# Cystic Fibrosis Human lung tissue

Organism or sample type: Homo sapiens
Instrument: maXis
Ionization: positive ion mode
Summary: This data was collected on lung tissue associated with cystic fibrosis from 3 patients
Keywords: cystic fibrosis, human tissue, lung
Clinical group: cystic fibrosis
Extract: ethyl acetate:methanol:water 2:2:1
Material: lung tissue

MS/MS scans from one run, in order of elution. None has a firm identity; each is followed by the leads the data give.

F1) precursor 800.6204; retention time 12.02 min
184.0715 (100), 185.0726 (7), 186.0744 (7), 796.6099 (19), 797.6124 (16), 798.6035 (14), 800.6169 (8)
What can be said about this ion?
Likely formula C45H86NO8P ([M+H]+, ion C45H87NO8P+). A better scan would help confirm this.

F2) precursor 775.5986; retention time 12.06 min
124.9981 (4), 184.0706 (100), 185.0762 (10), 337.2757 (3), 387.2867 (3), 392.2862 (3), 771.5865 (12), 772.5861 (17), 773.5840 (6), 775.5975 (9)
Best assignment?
Tentative composition C42H84N2O8P+. A better scan would help confirm this.

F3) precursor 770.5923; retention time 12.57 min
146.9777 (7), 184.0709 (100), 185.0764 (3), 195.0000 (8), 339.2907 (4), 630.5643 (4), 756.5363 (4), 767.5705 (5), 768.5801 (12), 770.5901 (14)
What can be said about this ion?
Tentative composition C44H83NO7P+. The selected precursor is its M+2 isotope peak.

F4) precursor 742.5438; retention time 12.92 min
184.0715 (100), 313.2725 (8, C19H37O3+), 551.4955 (7), 734.5680 (5), 742.5430 (10, C41H77NO8P+ precursor)
What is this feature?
Tentative composition C41H77NO8P+. A better scan would help confirm this.

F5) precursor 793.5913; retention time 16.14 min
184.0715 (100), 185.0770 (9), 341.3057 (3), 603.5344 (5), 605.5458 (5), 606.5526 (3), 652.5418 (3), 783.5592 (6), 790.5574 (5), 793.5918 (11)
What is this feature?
Tentatively the lipid PC O-38:6 (C46H82NO7P, [M+H]+). The selected precursor is its M+1 isotope peak.

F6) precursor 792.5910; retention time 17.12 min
125.0012 (6), 146.9814 (12), 184.0725 (100), 185.0741 (10), 186.0767 (5), 265.2428 (4), 603.5304 (5), 605.5490 (12, C39H73O4+ (loss of C7H10NO3P)), 606.5552 (9), 607.5457 (4), 732.5392 (6), 733.5459 (5, C44H78O6P+ (loss of C2H5NO)), 754.5374 (5), 755.5411 (3), 758.5546 (3), 780.5485 (8), 781.5577 (4), 782.5724 (4), 788.6165 (23), 789.6180 (16), 790.6389 (13), 792.5913 (12, C46H83NO7P+ precursor)
Which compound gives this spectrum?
Likely formula C46H82NO7P ([M+H]+, ion C46H83NO7P+).
